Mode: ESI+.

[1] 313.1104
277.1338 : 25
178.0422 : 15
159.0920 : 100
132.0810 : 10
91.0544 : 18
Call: Precursor loses HCl to 277.1338. Ranked ion formulas (unconfirmed): C18H18ClN2O+ 0.76. Top candidate: [M+H]+ of C18H17ClN2O. Assuming C18H18ClN2O+: fragments: 277.1338 C18H17N2O+, 178.0422 C10H9ClN+, 159.0920 C10H11N2+, 132.0810 C9H10N+, 91.0544 C7H7+. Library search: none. tR 543 s.

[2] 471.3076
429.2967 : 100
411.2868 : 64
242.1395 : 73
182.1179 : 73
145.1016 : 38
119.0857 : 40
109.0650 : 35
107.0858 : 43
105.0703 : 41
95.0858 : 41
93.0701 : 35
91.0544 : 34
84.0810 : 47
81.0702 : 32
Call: Likely formula C24H42N2O7 ([M+H]+, ion C24H43N2O7+). This scan alone may not settle the call. Confidence 0.80. tR 542 s.
Assigned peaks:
m/z 81.0702 C6H9+
m/z 84.0810 C5H10N+
m/z 91.0544 C7H7+
m/z 93.0701 C7H9+
m/z 95.0858 C7H11+
m/z 105.0703 C8H9+
m/z 107.0858 C8H11+
m/z 109.0650 C7H9O+
m/z 119.0857 C9H11+
m/z 145.1016 C11H13+
m/z 182.1179 C10H16NO2+
m/z 242.1395 C12H20NO4+
m/z 411.2868 C22H39N2O5+
m/z 429.2967 C22H41N2O6+

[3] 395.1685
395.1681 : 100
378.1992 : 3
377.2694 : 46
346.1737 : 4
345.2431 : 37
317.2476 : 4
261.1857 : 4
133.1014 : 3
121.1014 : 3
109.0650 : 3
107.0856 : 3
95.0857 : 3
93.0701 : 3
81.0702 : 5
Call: Best ion formula, uncertain: C18H28NaO8+. This scan alone may not settle the call. tR 546 s.

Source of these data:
Source given for the study: environmental samples
Acquired on: Q Exactive
Run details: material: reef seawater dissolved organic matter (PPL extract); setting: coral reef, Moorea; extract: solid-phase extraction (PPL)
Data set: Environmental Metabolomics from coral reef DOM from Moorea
